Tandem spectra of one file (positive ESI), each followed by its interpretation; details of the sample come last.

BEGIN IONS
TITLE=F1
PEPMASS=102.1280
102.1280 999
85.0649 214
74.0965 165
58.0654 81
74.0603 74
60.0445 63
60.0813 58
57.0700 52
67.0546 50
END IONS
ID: The ion is C6H16N+. The spectrum may be mixed. It comes off at 13.5 min. Collision energy 40.

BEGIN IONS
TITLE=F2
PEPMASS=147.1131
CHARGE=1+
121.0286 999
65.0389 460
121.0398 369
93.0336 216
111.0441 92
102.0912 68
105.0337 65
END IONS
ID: Best ion formula, uncertain: C6H15N2O2+. Some main peaks are unassigned, so the spectrum may be mixed. It comes off at 13.5 min. Collision energy 40.

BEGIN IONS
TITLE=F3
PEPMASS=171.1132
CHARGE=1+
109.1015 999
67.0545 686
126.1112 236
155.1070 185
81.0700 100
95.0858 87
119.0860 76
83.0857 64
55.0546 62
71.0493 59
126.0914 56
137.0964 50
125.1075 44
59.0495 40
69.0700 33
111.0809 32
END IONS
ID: The ion is C8H15N2O2+. It comes off at 13.5 min. Collision energy 40.

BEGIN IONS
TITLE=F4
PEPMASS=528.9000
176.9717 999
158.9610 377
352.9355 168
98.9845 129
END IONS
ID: Reads as inorganic or metal-containing ion. Confidence 0.80. It comes off at 13.5 min. Collision energy 40.

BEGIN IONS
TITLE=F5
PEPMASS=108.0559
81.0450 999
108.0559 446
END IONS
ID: Likely formula C5H5N3 ([M+H]+, ion C5H6N3+). Confidence 0.73. It comes off at 13.5 min. Collision energy 40.
Peak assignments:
  81.0450 C4H5N2+
  108.0559 precursor
Structure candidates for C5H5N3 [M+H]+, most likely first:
  2-(1H-imidazol-5-yl)acetonitrile, N#CCc1cnc[nH]1, p=0.14
  not listed, p=0.86

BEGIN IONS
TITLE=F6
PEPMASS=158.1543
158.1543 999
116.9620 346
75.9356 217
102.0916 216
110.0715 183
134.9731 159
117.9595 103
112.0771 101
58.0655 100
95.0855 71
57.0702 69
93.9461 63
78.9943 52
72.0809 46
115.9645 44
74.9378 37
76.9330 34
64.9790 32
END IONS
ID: Best ion formula, uncertain: C9H20NO+. The spectrum may be mixed. It comes off at 13.5 min. Collision energy 40.

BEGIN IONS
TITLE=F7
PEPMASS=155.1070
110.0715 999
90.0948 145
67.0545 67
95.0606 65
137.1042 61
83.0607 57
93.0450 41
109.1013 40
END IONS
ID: Best ion formula, uncertain: C9H15O2+. The call may need more than this one scan. The spectrum may be mixed. It comes off at 13.5 min. Collision energy 40.

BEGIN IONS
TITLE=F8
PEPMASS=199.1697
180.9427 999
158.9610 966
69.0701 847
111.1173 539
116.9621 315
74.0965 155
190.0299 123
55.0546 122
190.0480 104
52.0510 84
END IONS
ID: The ion is C12H23O2+. The spectrum may be mixed. It comes off at 13.5 min. Collision energy 40.

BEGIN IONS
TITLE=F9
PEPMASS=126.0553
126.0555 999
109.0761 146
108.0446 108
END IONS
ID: The ion is C6H8NO2+. This scan alone may not settle the call. It comes off at 13.5 min. Collision energy 40.

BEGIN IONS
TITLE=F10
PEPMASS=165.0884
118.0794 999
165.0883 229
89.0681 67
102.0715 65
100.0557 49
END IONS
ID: Best ion formula, uncertain: C8H14NaO2+. Another ion of the same compound would help confirm this. Some main peaks are unassigned, so the spectrum may be mixed. It comes off at 13.5 min. Collision energy 40.

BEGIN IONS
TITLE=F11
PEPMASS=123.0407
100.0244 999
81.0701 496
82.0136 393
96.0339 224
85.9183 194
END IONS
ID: Likely magnesium adduct ion: MgC4H7N2O+. This scan alone may not settle the call. Confidence 0.74. It comes off at 13.5 min. Collision energy 40.

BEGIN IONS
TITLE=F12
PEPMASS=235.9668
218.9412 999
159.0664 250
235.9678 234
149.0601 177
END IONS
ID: Reads as inorganic or metal-containing ion. Confidence 0.80. It comes off at 13.5 min. Collision energy 40.

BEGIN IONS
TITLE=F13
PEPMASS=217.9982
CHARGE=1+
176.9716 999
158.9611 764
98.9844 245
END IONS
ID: Best ion formula, uncertain: C3H10NO6P2+. Confidence 0.68. It comes off at 13.5 min. Collision energy 40.
Peak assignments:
  158.9611 CH5O5P2+
  176.9716 CH7O6P2+

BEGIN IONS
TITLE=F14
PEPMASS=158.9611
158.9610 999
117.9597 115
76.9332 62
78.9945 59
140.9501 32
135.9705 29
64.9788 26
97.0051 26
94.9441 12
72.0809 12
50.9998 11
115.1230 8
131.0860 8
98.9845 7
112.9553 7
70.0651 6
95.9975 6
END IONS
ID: The ion is CH5O5P2+. Another ion of the same compound would help confirm this. It comes off at 13.5 min. Collision energy 40.

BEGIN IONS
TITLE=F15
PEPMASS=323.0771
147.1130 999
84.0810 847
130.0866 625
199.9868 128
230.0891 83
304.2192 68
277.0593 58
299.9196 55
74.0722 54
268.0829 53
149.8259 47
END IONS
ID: By mass alone: 147.1130 C6H15N2O2+, 130.0866 C6H12NO2+, 84.0810 C5H10N+. Often a marker: 84.0810 (lysine or pipecolate immonium); isomers are possible. It comes off at 13.5 min. Collision energy 40.

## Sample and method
Mass spectrometer: Thermo Q Exactive HF-X Orbitrap
Study design: Mice were infected intraperitoneally with Escherichia coli and serum was collected 48 hours later to study changes in microbial metabolites. Infected mice are compared with uninfected controls by non-targeted metabolomics.
Method: positive ion data-dependent MS/MS
Run type: pooled QC
This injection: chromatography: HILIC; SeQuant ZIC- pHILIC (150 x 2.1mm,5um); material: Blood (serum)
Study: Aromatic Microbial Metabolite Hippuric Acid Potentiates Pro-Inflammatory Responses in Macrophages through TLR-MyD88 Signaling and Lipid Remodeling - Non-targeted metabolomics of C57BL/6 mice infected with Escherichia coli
